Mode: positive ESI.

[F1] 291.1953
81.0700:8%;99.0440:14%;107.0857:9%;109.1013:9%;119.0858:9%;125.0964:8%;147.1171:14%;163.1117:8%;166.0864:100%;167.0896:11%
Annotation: Ion C18H27O3+, likely [M+H]+ of C18H26O3; structure open. Some main peaks are unassigned, so the spectrum may be mixed. Retention 208 s.

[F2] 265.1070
95.0855:15% [C7H11+];119.0857:15% [C9H11+];121.1013:17% [C9H13+];145.0650:51% [C10H9O+];173.0600:100% [C11H9O2+ (C3H8O3 lost)];174.0632:14%;190.0626:22% [C11H10O3+•];203.0709:15% [C12H11O3+ (C2H6O2 lost)];205.0861:73% [C12H13O3+ (C2H4O2 lost)];217.0858:38% [C13H13O3+ (CH4O2 lost)]
Annotation: Ion C14H17O5+, likely [M+H]+ of C14H16O5; structure open. Retention 208 s.
Structure candidates for C14H16O5 [M+H]+, most likely first: methyl 2-[acetyloxy-(4-methoxyphenyl)methyl]prop-2-enoate, C=C(C(=O)OC)C(OC(C)=O)c1ccc(OC)cc1 7%; COC(=O)C=CC=Cc1cc(OC)c(O)c(OC)c1 5%; not listed 88%

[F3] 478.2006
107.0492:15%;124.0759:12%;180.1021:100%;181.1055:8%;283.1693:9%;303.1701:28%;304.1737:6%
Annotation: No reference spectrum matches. Ranked ion formulas (unconfirmed): C23H32N3O6S+ 0.46. Fragments with one fitting formula: 124.0759 C7H10NO+, 107.0492 C7H7O+. Retention 208 s.

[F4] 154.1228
67.0546:12% [C5H7+ (C4H9NO lost)];71.0494:6% [C4H7O+ (C5H9N lost)];72.9374:19%;95.0855:26% [C7H11+ (C2H5NO lost)];109.1013:17% [C8H13+ (CH3NO lost)];113.9638:48%;114.0915:11% [C6H12NO+ (C3H4 lost)];131.9745:10%;137.0965:7% [C9H13O+ (NH3 lost)];154.1227:100% [precursor]
Annotation: Best ion formula, uncertain: C9H16NO+. Retention 209 s.
Structure candidates for C9H17NO2 [M+H-H2O]+, most likely first: gabapentin, NCC1(CC(=O)O)CCCCC1 30%; not listed 70%

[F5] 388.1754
227.0702:16% [C14H11O3+];257.0807:100% [C15H13O4+];258.0842:17%
Annotation: Ion C21H26NO6+, likely [M+NH4]+ of C21H22O6; structure open. Retention 210 s.

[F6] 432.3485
84.0808:6% [C5H10N+];99.0441:6% [C5H7O2+];112.0758:22% [C6H10NO+];123.0805:8% [C8H11O+];125.0964:5% [C8H13O+];213.1129:11%;273.2216:5% [C19H29O+];414.3083:5%;414.3362:100% [C27H44NO2+ (H2O lost)];415.3405:31%
Annotation: Ion C27H46NO3+, likely [M+H]+ of C27H45NO3; structure open. This scan alone may not settle the call. Retention 218 s.
Structure candidates for C27H45NO3 [M+H]+, most likely first: CC1CNC2C(C)C3C(CC4C5CCC6CC(O)CCC6(C)C5CCC43C)OC2(O)C1 6%; CC1CNC2(CC1O)OC1CC3C4CCC5CC(O)CCC5(C)C4CCC3(C)C1C2C 4%; Peimine, CC1CCC2N(C1)CC1C3CC4C(CC(O)C5CC(O)CCC54C)C3CCC1C2(C)O 3%; not listed 87%

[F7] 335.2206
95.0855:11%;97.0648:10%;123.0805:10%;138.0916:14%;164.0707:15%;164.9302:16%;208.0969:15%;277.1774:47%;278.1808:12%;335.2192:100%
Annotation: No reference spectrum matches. Formula: undetermined. Fragments with one fitting formula: 123.0805 C8H11O+, 97.0648 C6H9O+, 95.0855 C7H11+. Retention 218 s.

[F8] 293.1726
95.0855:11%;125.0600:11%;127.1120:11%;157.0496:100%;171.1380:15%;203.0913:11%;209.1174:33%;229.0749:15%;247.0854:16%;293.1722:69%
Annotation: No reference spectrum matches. Formula: undetermined. Fragments with one fitting formula: 171.1380 C10H19O2+, 157.0496 C7H9O4+, 127.1120 C8H15O+, 125.0600 C7H9O2+, 95.0855 C7H11+. Retention 219 s.

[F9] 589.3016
299.1391:33% [C17H19N2O3+];333.1836:43% [C21H23N3O+•];346.1914:67% [C22H24N3O+];348.2073:65% [C22H26N3O+];392.1962:25% [C23H26N3O3+];406.2121:35% [C24H28N3O3+];421.2369:19% [C27H33O4+];464.2179:100% [C26H30N3O5+];465.2239:69%;466.2315:34%
Annotation: Ion C33H41N4O6+, likely [M+H]+ of C33H40N4O6; structure open. Retention 224 s.
Structure candidates for C33H40N4O6 [M+H]+, most likely first: CC=C1C(=CC2=NC(=Cc3[nH]c(CC4NC(=O)C(CC)=C4C)c(C)c3CCC(=O)O)C(CCC(=O)O)=C2C)NC(=O)C1C (in silico) 13%; not listed 87%

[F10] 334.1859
81.0700:35% [C6H9+];95.0855:72% [C7H11+];97.0648:100% [C6H9O+];101.0598:71% [C5H9O2+];109.0649:34% [C7H9O+];113.0598:70% [C6H9O2+];115.0755:37% [C6H11O2+];123.0806:32% [C8H11O+];131.0706:34% [C6H11O3+];317.2090:31%
Annotation: Ion C15H28NO7+, likely [M+NH4]+ of C15H24O7; structure open. Retention 225 s.
Structure candidates for C15H24O7 [M+NH4]+, most likely first: CC1(C)OCC(C2OC(C)(C)OC2C2OC(C)(C)OC2=O)O1 11%; not listed 89%

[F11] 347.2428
81.0700:40% [C6H9+];93.0699:22% [C7H9+];95.0856:31% [C7H11+];109.1013:32% [C8H13+];121.1014:27% [C9H13+];133.1015:25% [C10H13+];275.2006:86% [C18H27O2+ (H8O4 lost)];276.2040:23%;293.2111:100% [C18H29O3+ (3 H2O lost)];294.2147:28%
Annotation: Ion C18H35O6+, likely [M+H]+ of C18H34O6; structure open. Likely class: Fatty Acyls. Retention 225 s.
Structure candidates for C18H34O6 [M+H]+, most likely first: Phloionic acid, O=C(O)CCCCCCCC(O)C(O)CCCCCCCC(=O)O 30%; not listed 70%

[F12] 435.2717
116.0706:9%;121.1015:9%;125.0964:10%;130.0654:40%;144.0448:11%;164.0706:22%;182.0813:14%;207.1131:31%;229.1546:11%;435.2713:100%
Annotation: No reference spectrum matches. Formula: undetermined. Fragments with one fitting formula: 130.0654 C9H8N+, 125.0964 C8H13O+, 121.1015 C9H13+, 116.0706 C5H10NO2+. Retention 226 s.

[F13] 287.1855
67.0546:42% [C5H7+];81.0701:63% [C6H9+];90.9766:100%;93.0699:40% [C7H9+];95.0856:54% [C7H11+];135.1171:39% [C10H15+];149.1327:53% [C11H17+];159.1170:49% [C12H15+];195.1385:35% [C12H19O2+ (C3H8O3 lost)];220.9348:32%
Annotation: Best ion formula, uncertain: C15H27O5+. Retention 227 s.

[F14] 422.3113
67.0546:36% [C5H7+];81.0700:59% [C6H9+];97.1012:38% [C7H13+];99.0805:35% [C6H11O+];123.1170:36% [C9H15+];125.0963:39% [C8H13O+];173.1174:55% [C9H17O3+];189.1124:55% [C9H17O4+];195.1384:60% [C12H19O2+];277.2162:100% [C18H29O2+]
Annotation: Likely the lipid MG 18:1;O3 (C21H40O7, [M+NH4]+). Retention 227 s.

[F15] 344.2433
59.0495:25% [C3H7O+];99.0441:58% [C5H7O2+];109.0649:23% [C7H9O+];127.1118:27% [C8H15O+];155.1069:23% [C9H15O2+];205.1226:71%;223.1328:100%;291.1953:61% [C18H27O3+ (2 H2O + NH3 lost)];309.2061:79% [C18H29O4+ (H2O + NH3 lost)];310.2094:25%
Annotation: Ion C18H34NO5+, likely [M+NH4]+ of C18H30O5; structure open. Retention 228 s.

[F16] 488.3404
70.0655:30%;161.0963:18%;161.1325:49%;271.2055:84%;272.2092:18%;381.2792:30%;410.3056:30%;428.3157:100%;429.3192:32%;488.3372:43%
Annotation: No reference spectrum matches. Formula: undetermined. Fragments with one fitting formula: 161.1325 C12H17+, 70.0655 C4H8N+. Retention 235 s.

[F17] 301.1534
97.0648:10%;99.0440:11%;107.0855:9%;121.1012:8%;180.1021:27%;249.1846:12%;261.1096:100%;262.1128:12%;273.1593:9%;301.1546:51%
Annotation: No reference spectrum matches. Formula: undetermined. Fragments with one fitting formula: 121.1012 C9H13+, 107.0855 C8H11+, 99.0440 C5H7O2+, 97.0648 C6H9O+. Retention 236 s.

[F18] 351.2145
80.9480:11%;90.9766:18%;91.0543:8% [C7H7+];91.8891:7%;95.0856:12% [C7H11+];107.0858:7% [C8H11+];109.1014:7% [C8H13+];113.0964:7% [C7H13O+];123.0806:10% [C8H11O+];351.2144:100% [precursor]
Annotation: Ion C18H32NaO5+, likely [M+Na]+ of C18H32O5; structure open. This ion alone may not settle the call. Retention 242 s.

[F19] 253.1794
69.0702:11% [C5H9+];81.0700:8% [C6H9+];87.0441:15% [C4H7O2+];95.0856:8% [C7H11+];97.0648:31% [C6H9O+];105.0336:25% [C7H5O+];115.0755:100% [C6H11O2+];149.0600:21%;163.0754:28%;253.1779:8% [precursor]
Annotation: Ion C15H25O3+, likely [M+H]+ of C15H24O3; structure open. Retention 245 s.

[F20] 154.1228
67.0546:32% [C5H7+ (C4H9NO lost)];72.9374:18%;81.0701:7% [C6H9+ (C3H7NO lost)];95.0855:13% [C7H11+ (C2H5NO lost)];109.1013:36% [C8H13+ (CH3NO lost)];113.9638:45%;114.0915:20% [C6H12NO+ (C3H4 lost)];131.9744:9%;137.0963:7% [C9H13O+ (NH3 lost)];154.1227:100% [precursor]
Annotation: Best ion formula, uncertain: C9H16NO+. Retention 248 s.
Structure candidates for C9H17NO2 [M+H-H2O]+, most likely first: gabapentin, NCC1(CC(=O)O)CCCCC1 30%; not listed 70%

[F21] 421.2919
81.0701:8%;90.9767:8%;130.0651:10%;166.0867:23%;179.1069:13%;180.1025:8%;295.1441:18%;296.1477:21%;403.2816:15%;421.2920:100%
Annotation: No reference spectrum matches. Formula: undetermined. Neutral losses: H2O to 403.2816. Fragments with one fitting formula: 166.0867 C9H12NO2+, 130.0651 C9H8N+, 81.0701 C6H9+. Retention 250 s.

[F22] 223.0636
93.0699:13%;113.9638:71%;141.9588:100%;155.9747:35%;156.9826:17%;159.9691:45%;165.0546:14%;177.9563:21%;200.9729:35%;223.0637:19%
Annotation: Reads as inorganic or metal-containing ion. Retention 252 s.

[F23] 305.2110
81.0701:6% [C6H9+];83.0857:6% [C6H11+];90.9766:87%;97.0649:7% [C6H9O+];99.0442:6% [C5H7O2+];113.0598:11% [C6H9O2+];123.0807:11% [C8H11O+];149.0962:100% [C10H13O+];150.0998:13%;180.1022:10%
Annotation: Ion C19H29O3+, likely [M+H]+ of C19H28O3; structure open. This scan alone may not settle the call. Retention 254 s.
Structure candidates for C19H28O3 [M+H]+, most likely first: Cc1cc(C)c2c(c1C)OC(C)(CCCC(C)C(=O)O)CC2 (in silico) 14%; not listed 86%

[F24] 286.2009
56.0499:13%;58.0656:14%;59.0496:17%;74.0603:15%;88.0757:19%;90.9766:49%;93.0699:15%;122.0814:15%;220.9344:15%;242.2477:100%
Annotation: Ion formula C15H28NO4+; adduct and structure open. This scan alone may not settle the call. Some main peaks are unassigned, so the spectrum may be mixed. Retention 255 s.

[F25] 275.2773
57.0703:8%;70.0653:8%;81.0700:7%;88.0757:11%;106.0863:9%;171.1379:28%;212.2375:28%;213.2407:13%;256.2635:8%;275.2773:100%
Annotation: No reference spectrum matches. Formula: undetermined. Fragments with one fitting formula: 70.0653 C4H8N+, 57.0703 C4H9+. Retention 259 s.

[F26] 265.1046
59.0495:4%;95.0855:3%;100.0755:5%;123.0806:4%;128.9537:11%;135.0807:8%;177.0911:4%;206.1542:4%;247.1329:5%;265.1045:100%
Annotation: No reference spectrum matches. Formula: undetermined. Fragments with one fitting formula: 135.0807 C9H11O+, 123.0806 C8H11O+, 100.0755 C5H10NO+, 95.0855 C7H11+, 59.0495 C3H7O+. Retention 260 s.

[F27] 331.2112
67.0546:26% [C5H7+];97.1012:51% [C7H13+];107.0855:37% [C8H11+];121.1012:44% [C9H13+];125.0963:83% [C8H13O+];149.0598:100% [C9H9O2+];171.1016:29% [C9H15O3+];189.1125:85% [C9H17O4+];277.2160:47%;279.1955:62%
Annotation: Ion C17H31O6+, likely [M+H]+ of C17H30O6; structure open. Retention 264 s.

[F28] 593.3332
124.0758:12% [C7H10NO+];180.1020:100% [C10H14NO2+];181.1054:11%;303.1701:30% [C17H23N2O3+];304.1735:7%;344.1721:4%
Annotation: [M+H]+ of C33H44N4O6; best candidate, uncertain: Urobilinogen, CCC1=C(C)C(Cc2[nH]c(Cc3[nH]c(CC4NC(=O)C(C)=C4CC)c(C)c3CCC(=O)O)c(CCC(=O)O)c2C)NC1=O. Likely class: Tetrapyrroles and derivatives. Retention 264 s.
Structure candidates for C33H44N4O6 [M+H]+, most likely first: Urobilinogen, CCC1=C(C)C(Cc2[nH]c(Cc3[nH]c(CC4NC(=O)C(C)=C4CC)c(C)c3CCC(=O)O)c(CCC(=O)O)c2C)NC1=O 64%; CCC1=C(C)C(Cc2[nH]c(Cc3[nH]c(CC4NC(=O)C(CC)=C4C)c(C)c3CCC(=O)O)c(CCC(=O)O)c2C)NC1=O 6%; not listed 30%

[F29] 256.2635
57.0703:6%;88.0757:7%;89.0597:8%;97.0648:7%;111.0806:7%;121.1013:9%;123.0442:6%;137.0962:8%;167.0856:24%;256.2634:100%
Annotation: Ion formula C16H34NO+; adduct and structure open. This ion alone may not settle the call. Retention 265 s.

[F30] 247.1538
57.0703:19% [C4H9+];71.0130:20% [C3H3O2+];89.0233:100% [C3H5O3+];124.0871:52%;145.0861:10% [C7H13O3+]
Annotation: [M+H]+ of C12H22O5; best candidate, uncertain: dibutyl (s)-malate, CCCCOC(=O)CC(O)C(=O)OCCCC. Retention 270 s.
Structure candidates for C12H22O5 [M+H]+, most likely first: dibutyl (s)-malate, CCCCOC(=O)CC(O)C(=O)OCCCC 67%; not listed 33%

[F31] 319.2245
81.0700:5% [C6H9+];95.0855:4% [C7H11+];97.0648:10% [C6H9O+];101.0598:5% [C5H9O2+];107.0857:4% [C8H11+];109.0649:5% [C7H9O+];109.1016:5% [C8H13+];113.0598:7% [C6H9O2+];137.0600:17% [C8H9O2+];319.2240:100% [precursor]
Annotation: Tentatively the lipid FA 18:2;O (C18H32O3, [M+Na]+). This ion alone may not settle the call. Retention 270 s.

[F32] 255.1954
95.0855:57% [C7H11+];107.0857:42% [C8H11+];109.1013:88% [C8H13+];121.1013:54% [C9H13+];137.0964:44% [C9H13O+];167.0857:83%;179.1432:34% [C12H19O+ (C3H8O2 lost)];191.1798:74% [C14H23+ (CH2O2 + H2O lost)];219.1744:42% [C15H23O+ (2 H2O lost)];237.1849:100% [C15H25O2+ (H2O lost)]
Annotation: Ion C15H27O3+, likely [M+H]+ of C15H26O3; structure open. Retention 273 s.

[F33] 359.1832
92.1223:7%;95.0855:13% [C7H11+];97.0648:7% [C6H9O+];109.0648:7% [C7H9O+];121.1015:11% [C9H13+];123.0806:14% [C8H11O+];125.0963:7% [C8H13O+];163.0755:8% [C10H11O2+];177.1640:7% [C13H21+];359.1829:100% [precursor]
Annotation: Best ion formula, uncertain: C19H28NaO5+. This ion alone may not settle the call. Retention 274 s.

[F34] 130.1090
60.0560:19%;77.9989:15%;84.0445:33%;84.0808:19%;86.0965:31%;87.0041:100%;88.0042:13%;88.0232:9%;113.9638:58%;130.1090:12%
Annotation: Ion C4H12N5+, likely [M+H]+ of C4H11N5; structure open. Some main peaks are unassigned, so the spectrum may be mixed. Retention 274 s.

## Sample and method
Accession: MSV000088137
